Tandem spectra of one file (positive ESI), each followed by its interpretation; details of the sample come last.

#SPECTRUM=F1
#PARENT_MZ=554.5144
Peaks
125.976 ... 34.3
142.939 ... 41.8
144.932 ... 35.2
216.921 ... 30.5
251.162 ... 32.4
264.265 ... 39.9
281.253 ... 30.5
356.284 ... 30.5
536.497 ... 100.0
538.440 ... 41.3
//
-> Ion formula probably C34H68NO4+. Much of the strong signal is not assigned to this ion. Retention time: 9.3 min.

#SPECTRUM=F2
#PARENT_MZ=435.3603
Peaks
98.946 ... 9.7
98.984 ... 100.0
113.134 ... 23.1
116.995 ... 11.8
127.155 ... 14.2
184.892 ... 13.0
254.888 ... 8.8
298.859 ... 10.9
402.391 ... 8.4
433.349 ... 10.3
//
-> Tentatively Tris(2-ethylhexyl)phosphate, CCCCC(CC)COP(=O)(OCC(CC)CCCC)OCC(CC)CCCC or a related isomer (C24H51O4P, [M+H]+). Likely class: Organic phosphoric acids and derivatives. Confidence 0.65. Retention time: 9.3 min.
Structure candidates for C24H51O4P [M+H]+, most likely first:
  Tris(2-ethylhexyl)phosphate, CCCCC(CC)COP(=O)(OCC(CC)CCCC)OCC(CC)CCCC (0.43)
  other (0.57)
Peaks:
  98.984 H4O4P+

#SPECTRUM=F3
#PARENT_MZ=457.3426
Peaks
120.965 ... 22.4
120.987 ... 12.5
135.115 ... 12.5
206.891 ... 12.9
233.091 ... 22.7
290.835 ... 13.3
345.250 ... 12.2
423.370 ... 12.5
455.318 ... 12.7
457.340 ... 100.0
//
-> [M+Na]+ of C24H51O4P; best candidate, uncertain: Tris(2-ethylhexyl)phosphate, CCCCC(CC)COP(=O)(OCC(CC)CCCC)OCC(CC)CCCC. Much of the strong signal is not assigned to this ion. Retention time: 9.3 min.

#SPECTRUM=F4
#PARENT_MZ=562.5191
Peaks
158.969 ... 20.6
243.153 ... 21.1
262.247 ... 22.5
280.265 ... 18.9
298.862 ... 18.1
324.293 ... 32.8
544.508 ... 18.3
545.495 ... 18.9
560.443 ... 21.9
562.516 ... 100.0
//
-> Ion formula probably C36H68NO3+. Much of the strong signal is not assigned to this ion. Retention time: 9.4 min.

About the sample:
Source: Homo sapiens
Instrument: maXis
Sample metadata: treatment: personal products resumed; time: week 9; method: C18 positive ESI, maXis Q-TOF; clinical group: healthy; material: skin swab, Foot
Title: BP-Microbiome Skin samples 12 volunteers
